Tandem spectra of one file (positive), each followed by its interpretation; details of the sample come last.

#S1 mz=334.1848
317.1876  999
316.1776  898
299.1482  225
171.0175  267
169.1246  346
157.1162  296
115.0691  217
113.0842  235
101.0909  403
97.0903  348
Tentative composition C15H28NO7+. This scan alone may not settle the call. Observed at 6.6 min.

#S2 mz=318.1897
157.0855  432 [C8H13O3+]
141.0909  84 [C8H13O2+]
123.0802  93 [C8H11O+]
115.0750  368 [C6H11O2+]
113.0592  94 [C6H9O2+]
111.0801  65 [C7H11O+]
101.0593  124 [C5H9O2+]
99.0436  999 [C5H7O2+]
97.0643  474 [C6H9O+]
95.0852  75 [C7H11+]
C15H28NO6+; most likely C15H24O6 as [M+NH4]+. No structure assigned. Observed at 6.6 min.
Structure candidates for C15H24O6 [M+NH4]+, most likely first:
0.11 CC=COC1C(C2COC(C)(C)O2)OC2OC(C)(C)OC21
0.89 none of these

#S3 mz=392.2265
374.3110  371
127.0748  363 [C7H11O2+]
123.0799  559 [C8H11O+]
115.0748  483 [C6H11O2+]
113.0593  647 [C6H9O2+]
111.0434  303 [C6H7O2+]
109.1010  358 [C8H13+]
101.0595  375 [C5H9O2+]
99.0437  999 [C5H7O2+]
97.0644  719 [C6H9O+]
Tentative composition C18H34NO8+. Observed at 6.6 min.

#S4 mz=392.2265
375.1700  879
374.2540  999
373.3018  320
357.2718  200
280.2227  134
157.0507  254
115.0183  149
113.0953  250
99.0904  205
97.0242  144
Tentative composition C18H34NO8+. This scan alone may not settle the call. Observed at 6.6 min.

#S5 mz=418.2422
401.3039  999
360.8385  424
331.2977  364
135.1160  264 [C10H15+]
123.1166  332 [C9H15+]
123.0801  580 [C8H11O+]
121.1003  318 [C9H13+]
113.0602  305 [C6H9O2+]
109.1010  519 [C8H13+]
97.0644  285 [C6H9O+]
Tentative composition C20H36NO8+. This scan alone may not settle the call. Observed at 6.6 min.

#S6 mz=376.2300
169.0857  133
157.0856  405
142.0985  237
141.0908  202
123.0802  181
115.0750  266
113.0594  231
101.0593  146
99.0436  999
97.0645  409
Ranked ion formulas (unconfirmed): C16H35NNaO7+ (96% of fragment height); C18H34NO7+ (96% of fragment height). Top candidate: [M+Na]+ of C16H35NO7. Assuming C16H35NNaO7+: fragment formulas: 169.0857 C9H13O3+, 157.0856 C8H13O3+, 141.0908 C8H13O2+, 123.0802 C8H11O+, 115.0750 C6H11O2+, 113.0594 C6H9O2+, 101.0593 C5H9O2+, 99.0436 C5H7O2+, 97.0645 C6H9O+. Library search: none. Observed at 6.7 min.

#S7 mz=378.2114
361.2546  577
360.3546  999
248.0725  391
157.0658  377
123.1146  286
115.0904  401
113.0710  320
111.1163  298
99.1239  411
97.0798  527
Low-mass fragments fit 113.0710 C5H9N2O+, 111.1163 C8H15+. Formula: undetermined. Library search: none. Observed at 6.8 min.

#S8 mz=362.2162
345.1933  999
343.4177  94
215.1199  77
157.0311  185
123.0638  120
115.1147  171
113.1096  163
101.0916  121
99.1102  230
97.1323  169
The ion is C17H32NO7+. This scan alone may not settle the call. Observed at 6.8 min.

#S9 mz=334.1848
215.1279  367 [C11H19O4+]
169.0850  488 [C9H13O3+]
131.0701  587 [C6H11O3+]
123.0802  478 [C8H11O+]
115.0748  646 [C6H11O2+]
113.0600  564 [C6H9O2+]
109.0646  365 [C7H9O+]
101.0592  858 [C5H9O2+]
99.0438  863 [C5H7O2+]
97.0644  999 [C6H9O+]
C15H28NO7+; most likely C15H24O7 as [M+NH4]+. No structure assigned. This scan alone may not settle the call. Observed at 6.8 min.

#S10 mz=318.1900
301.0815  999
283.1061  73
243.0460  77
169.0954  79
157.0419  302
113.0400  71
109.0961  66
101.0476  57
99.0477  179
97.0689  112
The ion is C15H28NO6+. This scan alone may not settle the call. Much of the strong signal is not assigned to this ion. Observed at 6.8 min.

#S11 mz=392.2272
374.2805  401
163.1465  257
149.0222  313 [C8H5O3+]
123.1167  331 [C9H15+]
123.0796  265 [C8H11O+]
115.0753  522 [C6H11O2+]
113.0590  541 [C6H9O2+]
101.0594  393 [C5H9O2+]
99.0434  762 [C5H7O2+]
97.0643  999 [C6H9O+]
Tentative composition C18H34NO8+. This scan alone may not settle the call. Observed at 6.8 min.

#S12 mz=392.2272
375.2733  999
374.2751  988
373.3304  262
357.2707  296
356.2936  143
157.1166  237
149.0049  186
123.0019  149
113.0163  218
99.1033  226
Tentative composition C18H34NO8+. This scan alone may not settle the call. Observed at 6.8 min.

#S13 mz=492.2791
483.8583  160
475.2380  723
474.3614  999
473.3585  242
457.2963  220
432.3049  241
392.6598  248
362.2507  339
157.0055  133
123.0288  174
The ion is C23H42NO10+. This scan alone may not settle the call. Observed at 6.9 min.

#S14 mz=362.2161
157.0856  259 [C8H13O3+]
132.1384  187
131.0699  242 [C6H11O3+]
123.0801  296 [C8H11O+]
115.0748  333 [C6H11O2+]
113.0594  549 [C6H9O2+]
111.0801  277 [C7H11O+]
101.0592  358 [C5H9O2+]
99.0436  999 [C5H7O2+]
97.0642  641 [C6H9O+]
C17H32NO7+; most likely C17H28O7 as [M+NH4]+. No structure assigned. Observed at 6.9 min.

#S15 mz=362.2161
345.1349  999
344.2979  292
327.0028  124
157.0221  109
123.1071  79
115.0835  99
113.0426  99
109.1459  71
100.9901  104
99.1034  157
The ion is C17H32NO7+. This scan alone may not settle the call. Observed at 6.9 min.

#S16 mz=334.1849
316.2258  274
215.1283  421 [C11H19O4+]
169.0847  541 [C9H13O3+]
131.0703  454 [C6H11O3+]
115.0750  356 [C6H11O2+]
113.0595  566 [C6H9O2+]
109.0642  344 [C7H9O+]
101.0593  645 [C5H9O2+]
99.0433  529 [C5H7O2+]
97.0643  999 [C6H9O+]
C15H28NO7+; most likely C15H24O7 as [M+NH4]+. No structure assigned. This scan alone may not settle the call. Observed at 6.9 min.

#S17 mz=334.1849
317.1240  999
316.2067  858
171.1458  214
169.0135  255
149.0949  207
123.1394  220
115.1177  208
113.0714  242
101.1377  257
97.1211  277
The ion is C15H28NO7+. This scan alone may not settle the call. Observed at 6.9 min.

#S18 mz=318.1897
157.0856  411 [C8H13O3+]
145.0495  68 [C6H9O4+]
141.0907  87 [C8H13O2+]
123.0804  80 [C8H11O+]
115.0751  350 [C6H11O2+]
113.0594  101 [C6H9O2+]
101.0594  153 [C5H9O2+]
99.0436  999 [C5H7O2+]
97.0644  395 [C6H9O+]
95.0852  64 [C7H11+]
C15H28NO6+; most likely C15H24O6 as [M+NH4]+. No structure assigned. Observed at 6.9 min.
Structure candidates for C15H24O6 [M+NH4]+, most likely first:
0.11 CC=COC1C(C2COC(C)(C)O2)OC2OC(C)(C)OC21
0.89 none of these

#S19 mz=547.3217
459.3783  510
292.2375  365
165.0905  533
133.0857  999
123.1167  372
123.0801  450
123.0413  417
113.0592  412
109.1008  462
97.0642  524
Low-mass fragments fit 123.1167 C9H15+, 109.1008 C8H13+. Formula: undetermined. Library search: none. Observed at 7.0 min.

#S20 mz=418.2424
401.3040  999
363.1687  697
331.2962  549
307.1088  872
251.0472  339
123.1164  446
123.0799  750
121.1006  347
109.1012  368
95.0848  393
Low-mass fragments fit 123.1164 C9H15+, 121.1006 C9H13+, 109.1012 C8H13+. Formula: undetermined. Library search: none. Observed at 7.0 min.

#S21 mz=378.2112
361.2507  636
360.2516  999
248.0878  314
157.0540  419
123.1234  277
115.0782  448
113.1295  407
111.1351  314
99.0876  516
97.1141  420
Tentative composition C17H32NO8+. This scan alone may not settle the call. Observed at 7.0 min.

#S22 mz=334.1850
241.2723  351
215.1274  389 [C11H19O4+]
169.0854  363 [C9H13O3+]
131.0707  384 [C6H11O3+]
123.0803  294 [C8H11O+]
115.0750  489 [C6H11O2+]
113.0596  642 [C6H9O2+]
101.0592  467 [C5H9O2+]
99.0434  756 [C5H7O2+]
97.0645  999 [C6H9O+]
C15H28NO7+; most likely C15H24O7 as [M+NH4]+. No structure assigned. This scan alone may not settle the call. Observed at 7.0 min.

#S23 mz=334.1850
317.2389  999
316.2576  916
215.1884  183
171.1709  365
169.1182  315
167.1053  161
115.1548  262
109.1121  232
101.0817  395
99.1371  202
Tentative composition C15H28NO7+. This scan alone may not settle the call. Observed at 7.1 min.

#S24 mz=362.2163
157.0859  171 [C8H13O3+]
131.0699  211 [C6H11O3+]
123.0800  193 [C8H11O+]
115.0752  285 [C6H11O2+]
113.0594  463 [C6H9O2+]
111.0798  250 [C7H11O+]
101.0592  349 [C5H9O2+]
99.0436  999 [C5H7O2+]
97.0643  678 [C6H9O+]
95.0846  196 [C7H11+]
C17H32NO7+; most likely C17H28O7 as [M+NH4]+. No structure assigned. Observed at 7.1 min.

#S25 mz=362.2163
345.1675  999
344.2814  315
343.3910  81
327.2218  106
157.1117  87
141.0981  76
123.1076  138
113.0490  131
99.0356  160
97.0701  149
The ion is C17H32NO7+. This scan alone may not settle the call. Observed at 7.1 min.

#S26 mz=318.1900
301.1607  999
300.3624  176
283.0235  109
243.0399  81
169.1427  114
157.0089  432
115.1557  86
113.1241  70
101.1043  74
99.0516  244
The ion is C15H28NO6+. This scan alone may not settle the call. Observed at 7.1 min.

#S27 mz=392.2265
374.2567  315
123.1168  515 [C9H15+]
123.0801  570 [C8H11O+]
115.0751  529 [C6H11O2+]
113.0591  444 [C6H9O2+]
109.1004  589 [C8H13+]
101.0594  495 [C5H9O2+]
99.0437  999 [C5H7O2+]
97.0644  850 [C6H9O+]
95.0848  382 [C7H11+]
Tentative composition C18H34NO8+. Observed at 7.1 min.

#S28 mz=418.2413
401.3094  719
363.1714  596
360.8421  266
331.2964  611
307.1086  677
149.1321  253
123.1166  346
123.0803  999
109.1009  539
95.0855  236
Low-mass fragments fit 149.1321 C11H17+, 123.1166 C9H15+, 109.1009 C8H13+, 95.0855 C7H11+. Formula: undetermined. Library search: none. Observed at 7.2 min.

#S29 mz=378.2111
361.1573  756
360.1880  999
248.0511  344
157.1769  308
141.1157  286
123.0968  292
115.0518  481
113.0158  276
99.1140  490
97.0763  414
Tentative composition C17H32NO8+. This scan alone may not settle the call. Observed at 7.2 min.

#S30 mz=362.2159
157.0856  193 [C8H13O3+]
132.1380  175
123.0798  302 [C8H11O+]
115.0749  331 [C6H11O2+]
113.0593  542 [C6H9O2+]
111.0801  250 [C7H11O+]
101.0590  434 [C5H9O2+]
99.0435  999 [C5H7O2+]
97.0643  796 [C6H9O+]
95.0847  174 [C7H11+]
C17H32NO7+; most likely C17H28O7 as [M+NH4]+. No structure assigned. Observed at 7.2 min.

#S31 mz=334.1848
215.1275  520 [C11H19O4+]
169.0856  543 [C9H13O3+]
141.0923  368
131.0698  452 [C6H11O3+]
123.0802  439 [C8H11O+]
115.0750  625 [C6H11O2+]
113.0590  687 [C6H9O2+]
101.0593  677 [C5H9O2+]
99.0437  816 [C5H7O2+]
97.0644  999 [C6H9O+]
C15H28NO7+; most likely C15H24O7 as [M+NH4]+. No structure assigned. This scan alone may not settle the call. Observed at 7.2 min.

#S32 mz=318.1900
157.0856  410 [C8H13O3+]
141.0908  71 [C8H13O2+]
123.0800  73 [C8H11O+]
115.0750  302 [C6H11O2+]
113.0595  121 [C6H9O2+]
111.0442  68 [C6H7O2+]
109.0645  63 [C7H9O+]
101.0592  152 [C5H9O2+]
99.0436  999 [C5H7O2+]
97.0643  471 [C6H9O+]
C15H28NO6+; most likely C15H24O6 as [M+NH4]+. No structure assigned. Observed at 7.2 min.
Structure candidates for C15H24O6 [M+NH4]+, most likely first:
0.11 CC=COC1C(C2COC(C)(C)O2)OC2OC(C)(C)OC21
0.89 none of these

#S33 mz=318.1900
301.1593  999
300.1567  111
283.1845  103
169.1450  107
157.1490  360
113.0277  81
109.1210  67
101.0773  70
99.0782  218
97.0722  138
The ion is C15H28NO6+. This scan alone may not settle the call. Observed at 7.2 min.

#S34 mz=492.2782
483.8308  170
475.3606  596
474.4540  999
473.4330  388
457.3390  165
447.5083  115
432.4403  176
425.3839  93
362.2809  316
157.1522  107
The ion is C23H42NO10+. This scan alone may not settle the call. Observed at 7.3 min.

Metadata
Mass spectrometer: LTQ Velos ETD
This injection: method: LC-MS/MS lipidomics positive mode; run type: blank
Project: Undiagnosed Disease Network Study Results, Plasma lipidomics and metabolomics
